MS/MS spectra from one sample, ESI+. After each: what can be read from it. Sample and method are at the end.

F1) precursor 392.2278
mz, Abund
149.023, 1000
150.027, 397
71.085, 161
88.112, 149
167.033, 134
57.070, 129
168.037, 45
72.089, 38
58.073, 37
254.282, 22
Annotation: Ion formula probably C18H34NO8+. The call may need more than this one scan. The spectrum may be mixed. RT = 19.9 min Collision energy 30.
Peak assignments: 57.070 = C4H9+ | 71.085 = C5H11+ | 149.023 = C8H5O3+ | 167.033 = C8H7O4+

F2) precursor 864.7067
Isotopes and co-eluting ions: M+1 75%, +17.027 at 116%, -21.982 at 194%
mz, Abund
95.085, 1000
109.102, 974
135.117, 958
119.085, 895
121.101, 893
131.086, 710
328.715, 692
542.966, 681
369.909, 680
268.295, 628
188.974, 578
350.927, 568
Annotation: Ion formula probably C55H94NO6+. RT = 19.9 min Collision energy 30.
Peak assignments: 95.085 = C7H11+ | 109.102 = C8H13+ | 119.085 = C9H11+ | 121.101 = C9H13+ | 131.086 = C10H11+ | 135.117 = C10H15+

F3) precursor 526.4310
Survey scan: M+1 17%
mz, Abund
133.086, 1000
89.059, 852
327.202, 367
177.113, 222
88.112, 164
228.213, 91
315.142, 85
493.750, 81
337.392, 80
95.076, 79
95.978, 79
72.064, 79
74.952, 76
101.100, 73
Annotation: Likely formula C27H56O8 ([M+NH4]+, ion C27H60NO8+). This scan alone may not settle the call. RT = 19.9 min Collision energy 30.
Structure candidates for C27H56O8 [M+NH4]+, most likely first: 21% CCCCCCCCCCCCCOCCOCCOCCOCCOCCOCCOCCO | 5% CCCCCCCCCCCC(C)OCCOCCOCCOCCOCCOCCOCCO (in silico) | 74% none of these

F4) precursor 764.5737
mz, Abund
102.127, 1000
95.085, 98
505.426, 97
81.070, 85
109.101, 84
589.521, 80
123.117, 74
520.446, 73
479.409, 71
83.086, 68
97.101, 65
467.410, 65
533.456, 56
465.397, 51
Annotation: Small ions: 123.117 C9H15+, 109.101 C8H13+, 102.127 C6H16N+, 97.101 C7H13+, 95.085 C7H11+, 83.086 C6H11+, 81.070 C6H9+. Formula: undetermined. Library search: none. The spectrum may be mixed. RT = 19.9 min Collision energy 30.

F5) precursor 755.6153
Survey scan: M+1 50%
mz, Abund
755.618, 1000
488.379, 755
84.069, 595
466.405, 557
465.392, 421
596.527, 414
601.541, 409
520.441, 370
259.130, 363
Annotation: Composition C46H84NaO6+; not identified further. This scan alone may not settle the call. RT = 19.9 min Collision energy 30.

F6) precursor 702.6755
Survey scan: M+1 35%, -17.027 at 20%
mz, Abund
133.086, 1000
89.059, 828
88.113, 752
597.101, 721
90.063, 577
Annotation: Tentatively the lipid Cer 44:0;O2 (C44H89NO3, [M+Na]+). Another ion of the same compound would help confirm this. RT = 19.9 min Collision energy 30.
Peak assignments: 88.113 = C5H14N+

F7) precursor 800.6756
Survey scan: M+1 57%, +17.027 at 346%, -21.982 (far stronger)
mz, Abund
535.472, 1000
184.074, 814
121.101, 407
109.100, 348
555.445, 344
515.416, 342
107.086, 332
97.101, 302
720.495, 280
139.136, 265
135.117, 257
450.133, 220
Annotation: Small ions: 121.101 C9H13+, 107.086 C8H11+, 97.101 C7H13+. Formula: undetermined. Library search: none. RT = 19.9 min Collision energy 30.

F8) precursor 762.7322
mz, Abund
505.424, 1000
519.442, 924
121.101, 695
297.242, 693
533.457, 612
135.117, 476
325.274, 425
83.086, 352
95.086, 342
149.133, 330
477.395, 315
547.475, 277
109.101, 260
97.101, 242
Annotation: Small ions: 135.117 C10H15+, 121.101 C9H13+, 109.101 C8H13+, 97.101 C7H13+, 95.086 C7H11+, 83.086 C6H11+. Formula: undetermined. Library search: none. The spectrum may be mixed. RT = 19.9 min Collision energy 30.

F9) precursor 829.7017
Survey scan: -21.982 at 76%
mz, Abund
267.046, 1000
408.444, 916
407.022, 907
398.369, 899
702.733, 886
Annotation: Ion formula probably C51H93N2O6+. Another ion of the same compound would help confirm this. RT = 19.9 min Collision energy 30.

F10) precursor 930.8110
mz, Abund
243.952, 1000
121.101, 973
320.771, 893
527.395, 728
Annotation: Composition C58H108NO7+; not identified further. This scan alone may not settle the call. Much of the strong signal is not assigned to this ion. The spectrum may be mixed. RT = 19.9 min Collision energy 30.

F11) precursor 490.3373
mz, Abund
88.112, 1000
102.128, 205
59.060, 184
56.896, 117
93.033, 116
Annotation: Small ions: 102.128 C6H16N+, 88.112 C5H14N+, 59.060 C2H7N2+. Formula: undetermined. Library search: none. The spectrum may be mixed. RT = 19.9 min Collision energy 30.

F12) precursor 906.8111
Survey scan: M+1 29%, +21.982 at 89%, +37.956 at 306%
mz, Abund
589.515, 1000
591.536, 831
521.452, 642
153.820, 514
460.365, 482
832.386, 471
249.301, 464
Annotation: Composition C56H108NO7+; not identified further. This scan alone may not settle the call. RT = 19.9 min Collision energy 30.

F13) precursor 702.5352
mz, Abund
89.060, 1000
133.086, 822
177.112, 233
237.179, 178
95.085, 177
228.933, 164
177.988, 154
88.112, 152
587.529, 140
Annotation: Likely formula C35H72O12 ([M+NH4]+, ion C35H76NO12+). Class: Organooxygen compounds. The spectrum may be mixed. RT = 19.9 min Collision energy 30.
Structure candidates for C35H72O12 [M+NH4]+, most likely first: 49% CCCCCCCCCCCCCOCCOCCOCCOCCOCCOCCOCCOCCOCCOCCOCCO | 3% CC(C)CCCCCCCCCCOCCOCCOCCOCCOCCOCCOCCOCCOCCOCCOCCO | 48% none of these
Peak assignments: 89.060 = C4H9O2+ | 95.085 = C7H11+ | 133.086 = C6H13O3+ | 177.112 = C8H17O4+

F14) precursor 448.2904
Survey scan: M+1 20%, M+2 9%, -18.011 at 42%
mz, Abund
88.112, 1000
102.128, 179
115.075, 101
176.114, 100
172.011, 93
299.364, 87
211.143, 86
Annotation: Small ions: 102.128 C6H16N+, 88.112 C5H14N+. Formula: undetermined. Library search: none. RT = 19.9 min Collision energy 30.

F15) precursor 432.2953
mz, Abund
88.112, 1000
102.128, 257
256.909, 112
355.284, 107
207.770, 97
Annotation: Ion formula probably C22H42NO7+. The spectrum may be mixed. RT = 19.9 min Collision energy 30.
Structure candidates for C22H38O7 [M+NH4]+, most likely first: 30% Ascorbyl palmitate, CCCCCCCCCCCCCCCC(=O)OCC(O)C1OC(=O)C(O)=C1O | 70% none of these
Peak assignments: 88.112 = C5H14N+ | 102.128 = C6H16N+ | 355.284 = C21H39O4+ (loss of CH3NO3)

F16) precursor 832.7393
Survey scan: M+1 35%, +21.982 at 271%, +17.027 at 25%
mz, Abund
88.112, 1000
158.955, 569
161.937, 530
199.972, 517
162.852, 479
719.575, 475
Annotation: Ion formula probably C52H98NO6+. RT = 19.9 min Collision energy 30.

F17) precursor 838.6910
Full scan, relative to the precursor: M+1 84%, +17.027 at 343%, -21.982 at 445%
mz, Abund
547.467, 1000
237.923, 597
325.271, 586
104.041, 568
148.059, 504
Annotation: Ion formula probably C53H92NO6+. This scan alone may not settle the call. Much of the strong signal is not assigned to this ion. RT = 19.9 min Collision energy 30.

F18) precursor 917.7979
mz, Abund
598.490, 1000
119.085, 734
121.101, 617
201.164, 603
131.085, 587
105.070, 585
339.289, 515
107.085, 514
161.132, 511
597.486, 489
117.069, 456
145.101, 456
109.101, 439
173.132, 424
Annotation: Ion formula probably C57H106NO7+. What was isolated is the M+1 isotope of that ion. The spectrum may be mixed. RT = 19.9 min Collision energy 30.

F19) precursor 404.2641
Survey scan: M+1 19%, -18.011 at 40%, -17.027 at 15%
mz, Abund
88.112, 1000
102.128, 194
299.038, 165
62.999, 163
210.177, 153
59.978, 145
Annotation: Ion formula probably C20H38NO7+. Another ion of the same compound would help confirm this. RT = 19.9 min Collision energy 30.
Peak assignments: 88.112 = C5H14N+ | 102.128 = C6H16N+

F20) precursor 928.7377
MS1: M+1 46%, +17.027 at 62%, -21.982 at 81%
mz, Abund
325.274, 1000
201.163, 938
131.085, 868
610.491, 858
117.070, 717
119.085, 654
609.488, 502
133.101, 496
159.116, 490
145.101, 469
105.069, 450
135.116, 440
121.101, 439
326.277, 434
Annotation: Composition C60H98NO6+; not identified further. Class: Glycerolipids. RT = 19.9 min Collision energy 30.
Peak assignments: 105.069 = C8H9+ | 117.070 = C9H9+ | 119.085 = C9H11+ | 121.101 = C9H13+ | 131.085 = C10H11+ | 133.101 = C10H13+ | 135.116 = C10H15+ | 145.101 = C11H13+ | 159.116 = C12H15+ | 201.163 = C15H21+ | 609.488 = C43H63NO+•

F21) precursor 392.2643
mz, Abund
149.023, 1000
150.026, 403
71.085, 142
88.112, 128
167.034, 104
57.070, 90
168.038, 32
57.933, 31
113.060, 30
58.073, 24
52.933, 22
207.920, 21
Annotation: Ion formula probably C19H38NO7+. Another ion of the same compound would help confirm this. The spectrum may be mixed. RT = 19.9 min Collision energy 30.
Peak assignments: 57.070 = C4H9+ | 71.085 = C5H11+ | 88.112 = C5H14N+ | 149.023 = C8H5O3+ | 167.034 = C8H7O4+

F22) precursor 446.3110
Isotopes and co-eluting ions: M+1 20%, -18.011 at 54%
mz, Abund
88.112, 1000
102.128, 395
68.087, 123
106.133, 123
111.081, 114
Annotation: Tentative formulas, best first: C23H44NO7+ 0.64. Under C23H44NO7+: fragments: 102.128 C6H16N+, 88.112 C5H14N+. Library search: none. RT = 19.9 min Collision energy 30.

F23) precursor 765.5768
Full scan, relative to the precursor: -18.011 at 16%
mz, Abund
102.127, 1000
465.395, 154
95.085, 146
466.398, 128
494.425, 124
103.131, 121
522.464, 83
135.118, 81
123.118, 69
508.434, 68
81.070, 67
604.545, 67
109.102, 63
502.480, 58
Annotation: Small ions: 102.127 C6H16N+, 95.085 C7H11+, 81.070 C6H9+. Formula: undetermined. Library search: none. RT = 19.9 min Collision energy 30.

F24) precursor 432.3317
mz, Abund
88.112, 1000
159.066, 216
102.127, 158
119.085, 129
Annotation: Ion formula probably C23H46NO6+. The call may need more than this one scan. The spectrum may be mixed. RT = 19.9 min Collision energy 30.
Peak assignments: 119.085 = C9H11+ | 159.066 = C7H11O4+

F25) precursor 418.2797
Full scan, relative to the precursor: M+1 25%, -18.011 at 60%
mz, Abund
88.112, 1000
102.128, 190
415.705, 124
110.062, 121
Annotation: Ion formula probably C21H40NO7+. This scan alone may not settle the call. RT = 19.9 min Collision energy 30.
Peak assignments: 88.112 = C5H14N+ | 102.128 = C6H16N+

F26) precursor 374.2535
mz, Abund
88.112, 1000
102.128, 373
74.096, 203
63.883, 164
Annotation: Ion formula probably C19H36NO6+. The spectrum may be mixed. RT = 19.9 min Collision energy 30.
Peak assignments: 74.096 = C4H12N+ | 88.112 = C5H14N+ | 102.128 = C6H16N+

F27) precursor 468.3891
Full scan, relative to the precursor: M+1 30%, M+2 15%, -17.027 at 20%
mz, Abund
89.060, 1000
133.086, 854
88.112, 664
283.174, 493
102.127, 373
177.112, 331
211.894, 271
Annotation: Ion formula probably C24H54NO7+. RT = 19.9 min Collision energy 30.
Peak assignments: 283.174 = C12H27O7+

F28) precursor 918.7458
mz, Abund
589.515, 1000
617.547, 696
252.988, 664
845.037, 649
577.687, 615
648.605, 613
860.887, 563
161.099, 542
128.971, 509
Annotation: Ion formula probably C48H104NO14+. Another ion of the same compound would help confirm this. Much of the strong signal is not assigned to this ion. The spectrum may be mixed. RT = 19.9 min Collision energy 30.

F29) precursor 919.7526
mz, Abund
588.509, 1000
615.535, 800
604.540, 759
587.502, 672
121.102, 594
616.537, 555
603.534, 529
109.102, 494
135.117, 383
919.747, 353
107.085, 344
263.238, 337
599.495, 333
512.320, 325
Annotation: Ion formula probably C58H99N2O6+. Another ion of the same compound would help confirm this. The spectrum may be mixed. RT = 19.9 min Collision energy 30.
Peak assignments: 107.085 = C8H11+ | 109.102 = C8H13+ | 121.102 = C9H13+ | 135.117 = C10H15+ | 587.502 = C38H67O4+ | 588.509 = C38H68O4+• | 603.534 = C39H71O4+ | 604.540 = C39H72O4+• | 615.535 = C43H69NO+• | 919.747 = C58H99N2O6+ (precursor)

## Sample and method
Organism or sample type: Caenorhabditis elegans
Acquired on: Thermo Orbitrap ID-X Tribrid
Medium: NGM plates with OP50, 51 mM NaCl
Method: positive mode lipidomics, C18
Genotype: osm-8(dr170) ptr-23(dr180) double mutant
Material: whole worms (day 1 adults)
Time: day 1 adult
Sample: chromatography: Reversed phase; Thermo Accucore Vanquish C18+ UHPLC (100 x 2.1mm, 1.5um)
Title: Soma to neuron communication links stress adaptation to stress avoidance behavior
